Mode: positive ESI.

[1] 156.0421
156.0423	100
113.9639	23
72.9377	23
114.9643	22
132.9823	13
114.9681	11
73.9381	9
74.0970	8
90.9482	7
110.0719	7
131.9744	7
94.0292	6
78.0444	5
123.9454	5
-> Likely inorganic or metal-containing ion. Confidence 0.80. It comes off at 402 s.

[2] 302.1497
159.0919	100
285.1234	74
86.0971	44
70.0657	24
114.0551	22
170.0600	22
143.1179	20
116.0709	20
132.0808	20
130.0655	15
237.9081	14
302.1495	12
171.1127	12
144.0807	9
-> Tentatively trp-pro, NC(Cc1c[nH]c2ccccc12)C(=O)N1CCCC1C(=O)O or a related isomer (C16H19N3O3, [M+H]+). Confidence 0.66. It comes off at 413 s.
Peak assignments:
  m/z 70.0657 C4H8N+
  m/z 86.0971 C5H12N+
  m/z 114.0551 C5H8NO2+
  m/z 116.0709 C5H10NO2+
  m/z 130.0655 C9H8N+
  m/z 132.0808 C9H10N+
  m/z 143.1179 C7H15N2O+
  m/z 144.0807 C10H10N+
  m/z 159.0919 C10H11N2+
  m/z 170.0600 C11H8NO+
  m/z 171.1127 C8H15N2O2+
  m/z 285.1234 C16H17N2O3+ loss of NH3
  m/z 302.1495 precursor
Ranked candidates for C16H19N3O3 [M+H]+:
  trp-pro, NC(Cc1c[nH]c2ccccc12)C(=O)N1CCCC1C(=O)O: 0.66
  not listed: 0.34

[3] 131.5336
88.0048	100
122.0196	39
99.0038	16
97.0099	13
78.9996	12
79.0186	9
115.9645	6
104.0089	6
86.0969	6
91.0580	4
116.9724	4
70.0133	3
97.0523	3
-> No confident match or formula. It comes off at 417 s.

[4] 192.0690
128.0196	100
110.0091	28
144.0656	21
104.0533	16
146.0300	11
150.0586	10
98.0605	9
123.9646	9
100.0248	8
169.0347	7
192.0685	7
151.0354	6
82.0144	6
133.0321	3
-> Ion formula C7H14NO3S+; adduct and structure open. Some main peaks are unassigned, so the spectrum may be mixed. It comes off at 420 s.

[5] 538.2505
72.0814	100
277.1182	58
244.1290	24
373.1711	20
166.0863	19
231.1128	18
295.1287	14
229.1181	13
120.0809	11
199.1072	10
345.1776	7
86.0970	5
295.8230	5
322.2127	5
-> Small ions: 120.0809 C8H10N+, 86.0970 C5H12N+, 72.0814 C4H10N+. It comes off at 420 s.

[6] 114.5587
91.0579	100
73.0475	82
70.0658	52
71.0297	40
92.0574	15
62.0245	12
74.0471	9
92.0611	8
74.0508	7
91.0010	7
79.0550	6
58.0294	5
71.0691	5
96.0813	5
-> No annotation. It comes off at 424 s.

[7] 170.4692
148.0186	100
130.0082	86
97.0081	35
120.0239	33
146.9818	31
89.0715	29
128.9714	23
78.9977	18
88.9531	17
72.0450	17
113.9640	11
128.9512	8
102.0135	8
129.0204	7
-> No confident match or formula. It comes off at 433 s.

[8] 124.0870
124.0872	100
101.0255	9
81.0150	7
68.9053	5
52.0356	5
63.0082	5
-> Tentative composition C6H10N3+. It comes off at 444 s.

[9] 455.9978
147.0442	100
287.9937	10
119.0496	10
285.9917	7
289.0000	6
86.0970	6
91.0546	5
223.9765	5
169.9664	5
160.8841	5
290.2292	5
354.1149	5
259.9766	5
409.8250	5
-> Small ions: 91.0546 C7H7+, 86.0970 C5H12N+. Formula candidates: C15H10N3O12S+ 0.11. It comes off at 444 s.

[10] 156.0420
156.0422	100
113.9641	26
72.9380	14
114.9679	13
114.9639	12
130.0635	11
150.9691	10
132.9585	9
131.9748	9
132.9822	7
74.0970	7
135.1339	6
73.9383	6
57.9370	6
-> Likely inorganic or metal-containing ion. Confidence 0.80. It comes off at 448 s.

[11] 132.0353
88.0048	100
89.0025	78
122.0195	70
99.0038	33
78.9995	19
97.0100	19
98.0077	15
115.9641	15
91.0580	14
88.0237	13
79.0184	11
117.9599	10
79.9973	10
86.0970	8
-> No confident match or formula. It comes off at 472 s.

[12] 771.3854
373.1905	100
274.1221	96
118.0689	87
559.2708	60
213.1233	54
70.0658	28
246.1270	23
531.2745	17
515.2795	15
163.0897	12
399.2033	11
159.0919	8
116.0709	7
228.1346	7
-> Likely formula C37H54N8O8S ([M+H]+, ion C37H55N8O8S+). Confidence 0.76. It comes off at 476 s.
Peak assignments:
  m/z 70.0658 C4H8N+
  m/z 116.0709 C5H10NO2+
  m/z 118.0689 C5H12NS+
  m/z 159.0919 C10H11N2+
  m/z 163.0897 C6H15N2OS+
  m/z 213.1233 C10H17N2O3+
  m/z 228.1346 C10H18N3O3+
  m/z 246.1270 C10H20N3O2S+
Ranked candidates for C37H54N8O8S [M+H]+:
  CNC(CCSC)C(=O)NC(CCC(N)=O)C(=O)NC(C(=O)NC(Cc1c[nH]c2ccccc12)C(=O)N1CCCC1C(=O)N1CCCC1C(=O)O)C(C)C (in silico): 0.11
  not listed: 0.89

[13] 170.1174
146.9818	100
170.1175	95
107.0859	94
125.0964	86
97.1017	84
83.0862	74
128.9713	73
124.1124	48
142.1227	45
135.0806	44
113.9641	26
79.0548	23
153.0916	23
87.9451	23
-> Ion formula C9H16NO2+; adduct and structure open. Confidence 1.00. It comes off at 484 s.
Peak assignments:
  m/z 79.0548 C6H7+ loss of C3H9NO2
  m/z 83.0862 C6H11+ loss of C3H5NO2
  m/z 97.1017 C7H13+ loss of C2H3NO2
  m/z 107.0859 C8H11+ loss of CH5NO2
  m/z 124.1124 C8H14N+ loss of CH2O2
  m/z 125.0964 C8H13O+ loss of CH3NO
  m/z 135.0806 C9H11O+ loss of H2O + NH3
  m/z 142.1227 C8H16NO+ loss of CO
  m/z 153.0916 C9H13O2+ loss of NH3
  m/z 170.1175 precursor

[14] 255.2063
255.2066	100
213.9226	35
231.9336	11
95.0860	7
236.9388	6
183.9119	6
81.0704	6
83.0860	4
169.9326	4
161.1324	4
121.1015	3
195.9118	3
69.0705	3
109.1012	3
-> Small ions: 161.1324 C12H17+, 121.1015 C9H13+, 109.1012 C8H13+, 95.0860 C7H11+, 83.0860 C6H11+, 81.0704 C6H9+, 69.0705 C5H9+. It comes off at 487 s.

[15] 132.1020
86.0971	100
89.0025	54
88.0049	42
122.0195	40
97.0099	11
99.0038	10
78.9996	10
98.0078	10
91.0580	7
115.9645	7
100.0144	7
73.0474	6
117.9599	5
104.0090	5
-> Ion formula C6H14NO2+; adduct and structure open. This scan alone may not settle the call. Some main peaks are unassigned, so the spectrum may be mixed. It comes off at 488 s.

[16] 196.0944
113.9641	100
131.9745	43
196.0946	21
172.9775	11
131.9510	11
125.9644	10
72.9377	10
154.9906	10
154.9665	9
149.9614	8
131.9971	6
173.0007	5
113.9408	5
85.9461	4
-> Ion formula C8H15NNaO3+; adduct and structure open. This ion alone may not settle the call. Some main peaks are unassigned, so the spectrum may be mixed. It comes off at 488 s.

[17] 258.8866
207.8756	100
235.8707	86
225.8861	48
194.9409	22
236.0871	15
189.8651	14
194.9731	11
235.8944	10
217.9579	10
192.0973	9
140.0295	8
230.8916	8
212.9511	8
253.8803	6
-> Reads as iron adduct ion (Fe2C4H5NO5+). Confidence 0.76. It comes off at 491 s.

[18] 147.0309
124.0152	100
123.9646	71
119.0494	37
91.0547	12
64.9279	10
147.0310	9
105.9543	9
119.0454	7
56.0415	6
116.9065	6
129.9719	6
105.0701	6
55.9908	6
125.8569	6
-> No annotation. It comes off at 501 s.

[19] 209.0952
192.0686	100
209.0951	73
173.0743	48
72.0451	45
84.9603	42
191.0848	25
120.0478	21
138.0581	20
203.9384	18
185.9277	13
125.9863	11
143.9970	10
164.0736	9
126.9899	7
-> Precursor loses NH3 to 192.0686, H2O to 191.0848, 2 H2O to 173.0743. Formula candidates: C7H17N2O3S+ 0.87. Top candidate: [M+H]+ of C7H16N2O3S. Assuming C7H17N2O3S+: peaks explained: 192.0686 C7H14NO3S+, 191.0848 C7H15N2O2S+, 173.0743 C7H13N2OS+, 164.0736 C6H14NO2S+, 138.0581 C4H12NO2S+, 120.0478 C4H10NOS+, 72.0451 C3H6NO+. It comes off at 506 s.

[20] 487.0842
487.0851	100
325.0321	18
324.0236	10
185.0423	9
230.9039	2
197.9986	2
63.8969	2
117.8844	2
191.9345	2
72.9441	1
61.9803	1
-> Tentatively Hyperoside, O=c1c(OC2OC(CO)C(O)C(O)C2O)c(-c2ccc(O)c(O)c2)oc2cc(O)cc(O)c12 or a related isomer (C21H20O12, [M+Na]+). Class: Flavonoids. Confidence 0.63. It comes off at 515 s.
Peak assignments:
  m/z 185.0423 C6H10NaO5+
  m/z 324.0236 C15H9NaO7+•
  m/z 325.0321 C15H10NaO7+
  m/z 487.0851 precursor
Ranked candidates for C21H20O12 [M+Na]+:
  Hyperoside, O=c1c(OC2OC(CO)C(O)C(O)C2O)c(-c2ccc(O)c(O)c2)oc2cc(O)cc(O)c12: 0.63
  Isoquercitroside, O=c1c(OC2OC(C(O)CO)C(O)C2O)c(-c2ccc(O)c(O)c2)oc2cc(O)cc(O)c12: 0.08
  not listed: 0.29

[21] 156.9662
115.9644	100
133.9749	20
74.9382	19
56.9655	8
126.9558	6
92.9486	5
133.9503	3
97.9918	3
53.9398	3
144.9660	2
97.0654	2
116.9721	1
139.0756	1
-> Likely inorganic or metal-containing ion. Confidence 0.80. It comes off at 525 s.

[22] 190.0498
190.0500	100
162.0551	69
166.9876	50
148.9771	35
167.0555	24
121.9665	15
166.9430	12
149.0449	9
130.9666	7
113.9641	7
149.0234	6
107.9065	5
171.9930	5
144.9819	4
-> Likely formula C10H7NO3 ([M+H]+, ion C10H8NO3+). It comes off at 526 s.

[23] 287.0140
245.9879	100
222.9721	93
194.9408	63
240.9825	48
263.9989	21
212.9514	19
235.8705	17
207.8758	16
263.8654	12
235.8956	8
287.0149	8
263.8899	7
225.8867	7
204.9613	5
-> Likely inorganic or metal-containing ion. Confidence 0.80. It comes off at 560 s.

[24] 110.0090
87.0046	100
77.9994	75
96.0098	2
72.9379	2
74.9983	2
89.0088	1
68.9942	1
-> Reads as magnesium adduct ion (MgC3H4NO2+). Confidence 0.76. It comes off at 562 s.

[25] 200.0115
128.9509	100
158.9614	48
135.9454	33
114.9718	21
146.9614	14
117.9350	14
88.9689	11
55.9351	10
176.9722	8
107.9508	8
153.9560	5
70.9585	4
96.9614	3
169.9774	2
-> Likely inorganic or metal-containing ion. Confidence 0.80. It comes off at 563 s.

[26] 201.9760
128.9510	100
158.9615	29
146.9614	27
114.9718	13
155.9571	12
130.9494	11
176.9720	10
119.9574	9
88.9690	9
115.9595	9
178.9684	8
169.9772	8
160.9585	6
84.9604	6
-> Likely inorganic or metal-containing ion. Confidence 0.80. It comes off at 589 s.

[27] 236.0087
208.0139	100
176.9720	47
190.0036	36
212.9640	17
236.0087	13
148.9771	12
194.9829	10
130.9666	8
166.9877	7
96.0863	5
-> Likely inorganic or metal-containing ion. Confidence 0.80. It comes off at 610 s.

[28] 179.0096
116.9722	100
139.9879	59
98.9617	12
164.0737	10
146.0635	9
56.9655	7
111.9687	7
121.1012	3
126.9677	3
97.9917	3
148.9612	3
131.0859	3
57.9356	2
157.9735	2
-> Likely inorganic or metal-containing ion. Confidence 0.80. It comes off at 610 s.

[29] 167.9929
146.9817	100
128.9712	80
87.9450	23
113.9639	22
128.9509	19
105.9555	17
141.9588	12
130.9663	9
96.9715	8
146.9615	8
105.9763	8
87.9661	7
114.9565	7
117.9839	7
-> Likely inorganic or metal-containing ion. Confidence 0.80. It comes off at 618 s.

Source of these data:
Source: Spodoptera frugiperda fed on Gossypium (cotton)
Mass spectrometer: Q Exactive
Preparation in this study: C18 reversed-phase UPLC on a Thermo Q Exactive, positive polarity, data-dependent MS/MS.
Sample: method: C18 reversed phase UPLC, positive mode, Q Exactive; material: larval midgut content
Data set: Massive Cotton pos gutcontent faeces
